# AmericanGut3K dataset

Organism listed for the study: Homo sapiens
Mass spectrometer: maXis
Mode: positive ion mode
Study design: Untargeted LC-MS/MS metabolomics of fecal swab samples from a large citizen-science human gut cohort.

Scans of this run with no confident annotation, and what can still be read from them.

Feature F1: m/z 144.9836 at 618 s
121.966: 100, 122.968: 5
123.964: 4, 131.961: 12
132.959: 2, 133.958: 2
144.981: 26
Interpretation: Reads as inorganic or metal-containing ion. Estimated probability 0.80.

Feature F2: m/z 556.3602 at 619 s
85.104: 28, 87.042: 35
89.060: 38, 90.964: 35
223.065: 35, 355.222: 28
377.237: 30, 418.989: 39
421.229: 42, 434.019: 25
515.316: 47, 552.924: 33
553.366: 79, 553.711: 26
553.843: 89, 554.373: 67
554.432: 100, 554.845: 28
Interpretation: By mass alone: 89.060 C4H9O2+. Possible markers: 89.060 (polyethylene glycol unit).

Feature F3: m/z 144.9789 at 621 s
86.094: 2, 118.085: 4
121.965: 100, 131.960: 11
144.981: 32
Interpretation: Reads as inorganic or metal-containing ion. A better scan would help confirm this. Estimated probability 0.77.

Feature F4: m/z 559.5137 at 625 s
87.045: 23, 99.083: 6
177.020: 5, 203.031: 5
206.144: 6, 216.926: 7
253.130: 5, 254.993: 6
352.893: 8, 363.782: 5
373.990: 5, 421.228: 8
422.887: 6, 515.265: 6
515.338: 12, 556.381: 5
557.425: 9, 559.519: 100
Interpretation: Best ion formula, uncertain: C34H68N2NaO2+. Another ion of the same compound would help confirm this.

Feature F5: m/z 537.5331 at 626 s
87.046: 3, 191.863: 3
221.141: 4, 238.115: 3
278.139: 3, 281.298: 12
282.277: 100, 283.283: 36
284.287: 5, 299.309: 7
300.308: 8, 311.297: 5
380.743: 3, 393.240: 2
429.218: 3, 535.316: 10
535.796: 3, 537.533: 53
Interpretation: [M+H]+ of C34H68N2O2; a weak lead is N-[2-(hexadecanoylamino)ethyl]hexadecanamide, CCCCCCCCCCCCCCCC(=O)NCCNC(=O)CCCCCCCCCCCCCCC or something close to it. A better scan would help confirm this. Estimated probability 0.70.
Fragment ions: 282.277 = C18H36NO+; 537.533 = C34H69N2O2+ (precursor)
Possible structures for C34H68N2O2 [M+H]+ (probability): N-[2-(hexadecanoylamino)ethyl]hexadecanamide, CCCCCCCCCCCCCCCC(=O)NCCNC(=O)CCCCCCCCCCCCCCC 0.70; none of these 0.30

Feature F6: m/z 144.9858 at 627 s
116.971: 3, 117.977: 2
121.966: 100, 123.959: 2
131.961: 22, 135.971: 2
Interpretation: Reads as inorganic or metal-containing ion. A better scan would help confirm this. Estimated probability 0.66.

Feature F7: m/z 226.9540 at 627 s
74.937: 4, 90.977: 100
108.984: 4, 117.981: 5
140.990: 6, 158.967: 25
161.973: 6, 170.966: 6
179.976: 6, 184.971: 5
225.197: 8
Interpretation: Reads as inorganic or metal-containing ion. Estimated probability 0.80.

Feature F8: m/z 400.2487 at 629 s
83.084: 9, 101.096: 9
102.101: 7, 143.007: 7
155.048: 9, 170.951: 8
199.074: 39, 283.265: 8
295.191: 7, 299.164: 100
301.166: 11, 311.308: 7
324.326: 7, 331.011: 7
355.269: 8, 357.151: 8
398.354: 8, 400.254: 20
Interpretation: Best ion formula, uncertain: C24H34NO4+. Estimated probability 0.79.
Fragment ions: 101.096 = C6H13O+; 155.048 = C11H7O+; 199.074 = C13H11O2+; 295.191 = C17H27O4+; 299.164 = C19H23O3+
